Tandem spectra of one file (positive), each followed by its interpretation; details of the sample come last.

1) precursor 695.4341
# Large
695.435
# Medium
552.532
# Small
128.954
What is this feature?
Ion formula C36H64NaO11+; adduct and structure open. This ion alone may not settle the call. Retention 7.6 min.

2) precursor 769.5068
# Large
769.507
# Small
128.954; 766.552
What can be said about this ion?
Ion formula C40H74NaO12+; adduct and structure open. This ion alone may not settle the call. Retention 7.7 min.

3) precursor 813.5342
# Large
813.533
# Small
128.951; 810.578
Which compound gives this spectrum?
Best ion formula, uncertain: C42H78NaO13+. This ion alone may not settle the call. Retention 7.7 min.

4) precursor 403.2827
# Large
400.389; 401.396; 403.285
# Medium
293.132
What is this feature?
Best ion formula, uncertain: C23H40NaO4+. A better scan would help confirm this. Retention 8.0 min.

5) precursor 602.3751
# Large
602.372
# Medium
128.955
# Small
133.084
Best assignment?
Best ion formula, uncertain: C27H56NO13+. A better scan would help confirm this. Retention 8.1 min.

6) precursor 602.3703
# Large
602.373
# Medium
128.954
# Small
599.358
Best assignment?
Best ion formula, uncertain: C27H56NO13+. A better scan would help confirm this. Retention 8.1 min.

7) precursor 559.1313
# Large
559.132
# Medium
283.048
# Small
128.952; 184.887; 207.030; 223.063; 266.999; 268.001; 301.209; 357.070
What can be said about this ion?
Reads as siloxane background ion. A better scan would help confirm this. Retention 8.3 min.

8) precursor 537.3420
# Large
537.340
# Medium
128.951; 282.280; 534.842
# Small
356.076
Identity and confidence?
Best ion formula, uncertain: C28H50NaO8+. This ion alone may not settle the call. Retention 8.5 min.

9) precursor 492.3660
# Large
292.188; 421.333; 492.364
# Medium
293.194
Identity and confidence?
Likely formula C27H51NO5 ([M+Na]+, ion C27H51NNaO5+). Retention 8.6 min.
Fragment ions: 492.364 precursor | 421.333 C26H45O4+ loss of CH6NNaO | 292.188 C15H27NNaO3+

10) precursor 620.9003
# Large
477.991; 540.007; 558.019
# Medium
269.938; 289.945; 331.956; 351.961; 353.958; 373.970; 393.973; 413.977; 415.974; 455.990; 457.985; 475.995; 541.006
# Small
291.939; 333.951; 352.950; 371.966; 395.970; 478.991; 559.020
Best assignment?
Reads as inorganic or metal-containing ion. Retention 8.9 min.

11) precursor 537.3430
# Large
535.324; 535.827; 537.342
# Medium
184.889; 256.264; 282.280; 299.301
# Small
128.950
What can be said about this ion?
Best ion formula, uncertain: C28H50NaO8+. This ion alone may not settle the call. Retention 9.0 min.

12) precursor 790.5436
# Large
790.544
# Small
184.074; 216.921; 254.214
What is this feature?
Best ion formula, uncertain: C45H77NO8P+. A better scan would help confirm this. Retention 9.1 min.
Candidates for C45H76NO8P [M+H]+, with the chance of each: CCC=CCC=CCC=CCC=CCCCCC(=O)OCC(O)COP(=O)(O)OCCNC(=O)CCCCCCCCC=CCC=CCC=CCCCCC: 0.10 | not listed: 0.90

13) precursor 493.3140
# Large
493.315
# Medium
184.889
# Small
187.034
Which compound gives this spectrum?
Ion formula C26H46NaO7+; adduct and structure open. This ion alone may not settle the call. Retention 9.3 min.

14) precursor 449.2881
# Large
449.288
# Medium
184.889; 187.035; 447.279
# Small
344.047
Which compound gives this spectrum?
Ion formula C24H42NaO6+; adduct and structure open. This ion alone may not settle the call. Retention 9.3 min.

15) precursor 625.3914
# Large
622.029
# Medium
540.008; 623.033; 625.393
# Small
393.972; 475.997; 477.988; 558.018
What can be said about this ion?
Ion formula C32H58NaO10+; adduct and structure open. This ion alone may not settle the call. Some main peaks are unassigned, so the spectrum may be mixed. Retention 9.3 min.

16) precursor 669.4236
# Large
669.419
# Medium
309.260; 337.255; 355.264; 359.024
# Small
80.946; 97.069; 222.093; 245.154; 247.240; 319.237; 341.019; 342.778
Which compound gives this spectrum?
Best ion formula, uncertain: C34H62NaO11+. This ion alone may not settle the call. Retention 9.3 min.

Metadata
Organism or sample type: Homo sapiens
Instrument: maXis
Preparation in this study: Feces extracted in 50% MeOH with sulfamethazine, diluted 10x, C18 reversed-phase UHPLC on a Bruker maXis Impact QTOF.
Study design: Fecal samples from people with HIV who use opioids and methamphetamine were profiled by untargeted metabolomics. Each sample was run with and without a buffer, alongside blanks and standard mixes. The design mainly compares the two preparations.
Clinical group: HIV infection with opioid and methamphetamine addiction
Material: feces
Method: C18 RP-UHPLC, Bruker maXis Impact
Treatment: with buffer
Extract: 50% methanol
Dataset: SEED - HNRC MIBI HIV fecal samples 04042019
